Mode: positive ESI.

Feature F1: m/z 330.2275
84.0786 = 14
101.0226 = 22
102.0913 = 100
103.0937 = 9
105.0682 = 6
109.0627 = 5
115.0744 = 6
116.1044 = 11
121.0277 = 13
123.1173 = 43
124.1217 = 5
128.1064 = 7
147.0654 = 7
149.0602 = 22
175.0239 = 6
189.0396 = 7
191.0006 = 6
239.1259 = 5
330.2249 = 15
Likely formula C17H31NO5 ([M+H]+, ion C17H32NO5+). RT 2.7 min.
Peak assignments: m/z 101.0226 C4H5O3+ | m/z 102.0913 C5H12NO+ | m/z 115.0744 C6H11O2+ | m/z 121.0277 C7H5O2+ | m/z 123.1173 C9H15+ | m/z 128.1064 C7H14NO+ | m/z 147.0654 C6H11O4+ | m/z 149.0602 C9H9O2+ | m/z 330.2249 C17H32NO5+ precursor
Structure candidates for C17H31NO5 [M+H]+, most likely first: CCOC(=O)CCC(=O)OC1CC(C)(C)N(CCO)C(C)(C)C1 (in silico): 0.19 | none of these: 0.81

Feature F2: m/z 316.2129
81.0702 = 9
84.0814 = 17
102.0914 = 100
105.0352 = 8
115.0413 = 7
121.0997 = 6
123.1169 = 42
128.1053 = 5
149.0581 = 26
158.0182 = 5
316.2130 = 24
Likely formula C16H29NO5 ([M+H]+, ion C16H30NO5+). RT 2.2 min.
Peak assignments: m/z 81.0702 C6H9+ | m/z 84.0814 C5H10N+ | m/z 102.0914 C5H12NO+ | m/z 123.1169 C9H15+ | m/z 316.2130 C16H30NO5+ precursor
Structure candidates for C16H29NO5 [M+H]+, most likely first: COC(=O)CCC(=O)OCCN1C(C)(C)CC(O)CC1(C)C: 0.21 | COC(=O)CCC(=O)OC1CC(C)(C)N(CCO)C(C)(C)C1 (in silico): 0.06 | none of these: 0.73

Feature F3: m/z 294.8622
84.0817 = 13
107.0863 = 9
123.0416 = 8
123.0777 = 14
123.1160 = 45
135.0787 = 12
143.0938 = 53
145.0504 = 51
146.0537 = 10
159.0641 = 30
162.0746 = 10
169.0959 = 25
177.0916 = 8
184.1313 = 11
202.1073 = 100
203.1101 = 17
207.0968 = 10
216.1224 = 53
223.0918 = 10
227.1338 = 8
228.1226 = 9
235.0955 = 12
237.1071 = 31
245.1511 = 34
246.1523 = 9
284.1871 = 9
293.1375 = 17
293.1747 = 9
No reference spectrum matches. No formula scored well. RT 2.7 min.

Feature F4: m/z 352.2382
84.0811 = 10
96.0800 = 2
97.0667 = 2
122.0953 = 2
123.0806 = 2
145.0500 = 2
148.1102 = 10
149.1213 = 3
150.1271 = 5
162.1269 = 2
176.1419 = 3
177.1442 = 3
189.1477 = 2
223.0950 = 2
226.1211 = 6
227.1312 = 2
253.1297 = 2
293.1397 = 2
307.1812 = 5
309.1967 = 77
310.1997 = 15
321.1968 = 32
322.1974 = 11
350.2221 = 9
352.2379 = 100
Likely formula C22H29N3O ([M+H]+, ion C22H30N3O+). RT 3.0 min.

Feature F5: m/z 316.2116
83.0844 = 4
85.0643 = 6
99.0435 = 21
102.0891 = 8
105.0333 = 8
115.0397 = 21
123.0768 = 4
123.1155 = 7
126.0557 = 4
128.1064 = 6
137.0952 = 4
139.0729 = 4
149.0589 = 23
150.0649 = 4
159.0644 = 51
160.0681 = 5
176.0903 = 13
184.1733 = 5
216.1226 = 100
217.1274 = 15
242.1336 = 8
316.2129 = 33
[M+H]+ of C16H29NO5; a weak lead is COC(=O)CCC(=O)OCCN1C(C)(C)CC(O)CC1(C)C or something close to it. RT 1.3 min.
Peak assignments: m/z 85.0643 C5H9O+ | m/z 99.0435 C5H7O2+ | m/z 105.0333 C7H5O+ | m/z 128.1064 C7H14NO+ | m/z 149.0589 C9H9O2+ | m/z 159.0644 C7H11O4+ | m/z 216.1226 C10H18NO4+ | m/z 316.2129 C16H30NO5+ precursor
Structure candidates for C16H29NO5 [M+H]+, most likely first: COC(=O)CCC(=O)OCCN1C(C)(C)CC(O)CC1(C)C: 0.41 | C=C(CC(=O)OC)OOCCN1C(C)(C)CC(O)CC1(C)C: 0.07 | COC(=O)CCC(=O)OCCN1C(C)(C)CCC(O)C1(C)C: 0.05 | none of these: 0.47

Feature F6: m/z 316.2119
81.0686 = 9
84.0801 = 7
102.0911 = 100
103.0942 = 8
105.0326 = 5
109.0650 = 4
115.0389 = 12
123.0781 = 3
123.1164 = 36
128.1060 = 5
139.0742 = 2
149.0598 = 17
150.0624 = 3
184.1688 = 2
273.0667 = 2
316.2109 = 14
Likely formula C16H29NO5 ([M+H]+, ion C16H30NO5+). Class: Fatty Acyls. RT 2.2 min.
Peak assignments: m/z 84.0801 C5H10N+ | m/z 102.0911 C5H12NO+ | m/z 105.0326 C7H5O+ | m/z 109.0650 C7H9O+ | m/z 115.0389 C5H7O3+ | m/z 123.1164 C9H15+ | m/z 128.1060 C7H14NO+ | m/z 149.0598 C9H9O2+ | m/z 316.2109 C16H30NO5+ precursor
Structure candidates for C16H29NO5 [M+H]+, most likely first: COC(=O)CCC(=O)OCCN1C(C)(C)CC(O)CC1(C)C: 0.11 | CC1(C)CC(OC(=O)CCCC(=O)O)CC(C)(C)N1CCO (in silico): 0.03 | COC(=O)CCC(=O)OC1CC(C)(C)N(CCO)C(C)(C)C1 (in silico): 0.03 | none of these: 0.83

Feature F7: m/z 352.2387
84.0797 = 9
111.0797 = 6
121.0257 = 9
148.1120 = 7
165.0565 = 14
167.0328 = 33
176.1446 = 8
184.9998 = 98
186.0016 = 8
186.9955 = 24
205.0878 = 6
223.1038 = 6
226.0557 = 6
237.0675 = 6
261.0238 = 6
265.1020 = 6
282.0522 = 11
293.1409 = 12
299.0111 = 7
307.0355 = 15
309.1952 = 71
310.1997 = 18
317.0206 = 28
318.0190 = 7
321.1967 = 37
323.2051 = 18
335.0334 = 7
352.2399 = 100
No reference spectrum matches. No formula scored well. Neutral losses: CH5N to 321.1967. By mass alone: 148.1120 C10H14N+. RT 3.1 min.

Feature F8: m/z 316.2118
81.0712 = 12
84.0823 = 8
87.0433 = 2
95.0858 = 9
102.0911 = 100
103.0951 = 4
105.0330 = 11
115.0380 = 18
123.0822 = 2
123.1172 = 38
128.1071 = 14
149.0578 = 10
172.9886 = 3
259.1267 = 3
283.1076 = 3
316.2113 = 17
Likely formula C16H29NO5 ([M+H]+, ion C16H30NO5+). RT 2.2 min.
Peak assignments: m/z 95.0858 C7H11+ | m/z 102.0911 C5H12NO+ | m/z 105.0330 C7H5O+ | m/z 115.0380 C5H7O3+ | m/z 123.1172 C9H15+ | m/z 128.1071 C7H14NO+ | m/z 316.2113 C16H30NO5+ precursor
Structure candidates for C16H29NO5 [M+H]+, most likely first: COC(=O)CCC(=O)OCCN1C(C)(C)CC(O)CC1(C)C: 0.11 | CC1(C)CC(OC(=O)CCCC(=O)O)CC(C)(C)N1CCO (in silico): 0.03 | COC(=O)CCC(=O)OC1CC(C)(C)N(CCO)C(C)(C)C1 (in silico): 0.03 | none of these: 0.83

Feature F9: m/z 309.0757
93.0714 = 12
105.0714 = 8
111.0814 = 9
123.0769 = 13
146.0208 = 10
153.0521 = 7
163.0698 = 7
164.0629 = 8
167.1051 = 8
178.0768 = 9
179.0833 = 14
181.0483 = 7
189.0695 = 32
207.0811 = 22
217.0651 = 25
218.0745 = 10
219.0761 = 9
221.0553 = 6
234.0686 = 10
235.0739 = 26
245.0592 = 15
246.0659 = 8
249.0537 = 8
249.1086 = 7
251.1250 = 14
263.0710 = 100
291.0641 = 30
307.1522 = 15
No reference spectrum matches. No formula scored well. Neutral losses: H2O to 291.0641, CH2O2 + H2O to 245.0592, C2H2O3 to 235.0739. RT 3.3 min.

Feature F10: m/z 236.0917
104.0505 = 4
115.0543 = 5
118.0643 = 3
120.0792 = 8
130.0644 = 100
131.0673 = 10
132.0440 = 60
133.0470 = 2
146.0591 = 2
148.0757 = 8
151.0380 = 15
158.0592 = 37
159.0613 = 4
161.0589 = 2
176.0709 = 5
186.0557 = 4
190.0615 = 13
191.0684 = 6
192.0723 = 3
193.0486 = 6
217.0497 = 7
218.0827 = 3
Likely formula C12H13NO4 ([M+H]+, ion C12H14NO4+). RT 2.8 min.
Peak assignments: m/z 115.0543 C9H7+ | m/z 130.0644 C9H8N+ | m/z 132.0440 C8H6NO+ | m/z 148.0757 C9H10NO+ (C3H4O3 lost) | m/z 151.0380 C8H7O3+ (C4H7NO lost) | m/z 158.0592 C10H8NO+ (C2H6O3 lost) | m/z 176.0709 C10H10NO2+ (C2H4O2 lost) | m/z 190.0615 C11H10O3+• | m/z 193.0486 C10H9O4+ (C2H5N lost)

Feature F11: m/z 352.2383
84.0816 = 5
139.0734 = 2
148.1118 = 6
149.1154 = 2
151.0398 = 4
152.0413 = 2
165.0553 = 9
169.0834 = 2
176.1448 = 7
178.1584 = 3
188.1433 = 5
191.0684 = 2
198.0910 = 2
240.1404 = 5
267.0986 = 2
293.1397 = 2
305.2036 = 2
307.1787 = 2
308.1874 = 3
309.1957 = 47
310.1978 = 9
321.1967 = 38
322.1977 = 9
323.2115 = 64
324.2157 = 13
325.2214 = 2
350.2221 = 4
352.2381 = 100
Likely formula C22H29N3O ([M+H]+, ion C22H30N3O+). RT 3.0 min.
Peak assignments: m/z 84.0816 C5H10N+ | m/z 148.1118 C10H14N+ | m/z 178.1584 C12H20N+ | m/z 188.1433 C13H18N+ | m/z 309.1957 C20H25N2O+ (C2H5N lost) | m/z 323.2115 C21H27N2O+ (CH3N lost) | m/z 352.2381 C22H30N3O+ precursor

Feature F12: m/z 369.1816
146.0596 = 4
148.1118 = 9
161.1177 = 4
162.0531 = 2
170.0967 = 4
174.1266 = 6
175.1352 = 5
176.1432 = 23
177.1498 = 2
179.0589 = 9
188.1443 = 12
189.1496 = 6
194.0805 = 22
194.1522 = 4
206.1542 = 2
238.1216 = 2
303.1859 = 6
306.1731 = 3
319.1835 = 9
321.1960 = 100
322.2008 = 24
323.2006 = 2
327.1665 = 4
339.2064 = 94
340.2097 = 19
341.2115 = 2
Tentative composition C21H25N2O4+. A better scan would help confirm this. RT 2.9 min.

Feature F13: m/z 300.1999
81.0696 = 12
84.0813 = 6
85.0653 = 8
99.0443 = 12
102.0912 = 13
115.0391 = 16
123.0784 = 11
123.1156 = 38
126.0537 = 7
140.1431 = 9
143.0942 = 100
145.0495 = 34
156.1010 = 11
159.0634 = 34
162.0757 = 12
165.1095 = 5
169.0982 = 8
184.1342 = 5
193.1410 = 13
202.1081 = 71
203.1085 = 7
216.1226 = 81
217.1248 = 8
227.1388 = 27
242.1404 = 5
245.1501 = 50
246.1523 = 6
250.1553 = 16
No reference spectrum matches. No formula scored well. By mass alone: 140.1431 C9H18N+, 102.0912 C5H12NO+, 99.0443 C5H7O2+, 81.0696 C6H9+. RT 2.5 min.

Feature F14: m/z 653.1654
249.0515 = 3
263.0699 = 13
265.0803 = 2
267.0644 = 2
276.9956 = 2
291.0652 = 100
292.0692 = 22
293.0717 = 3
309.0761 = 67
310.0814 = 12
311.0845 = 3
Tentative composition C36H29O12+. RT 3.2 min.
Peak assignments: m/z 263.0699 C17H11O3+ | m/z 291.0652 C18H11O4+

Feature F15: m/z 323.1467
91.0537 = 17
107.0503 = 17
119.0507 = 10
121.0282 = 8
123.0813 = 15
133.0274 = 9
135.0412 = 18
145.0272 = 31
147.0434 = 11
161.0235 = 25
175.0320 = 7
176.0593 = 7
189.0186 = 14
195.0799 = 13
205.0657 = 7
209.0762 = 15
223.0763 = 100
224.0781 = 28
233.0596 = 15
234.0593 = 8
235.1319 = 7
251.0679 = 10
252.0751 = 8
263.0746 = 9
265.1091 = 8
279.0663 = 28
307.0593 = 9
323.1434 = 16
Tentative composition C15H24NaO6+. The call may need more than this one scan. Much of the strong signal is not assigned to this ion. RT 3.4 min.

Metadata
Species: Aspergillus flavipes
MS platform: impact HD
Preparation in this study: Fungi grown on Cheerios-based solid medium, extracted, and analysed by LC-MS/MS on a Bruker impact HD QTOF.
Medium: Cheerios-based medium
Material: fungal culture extract
Dataset: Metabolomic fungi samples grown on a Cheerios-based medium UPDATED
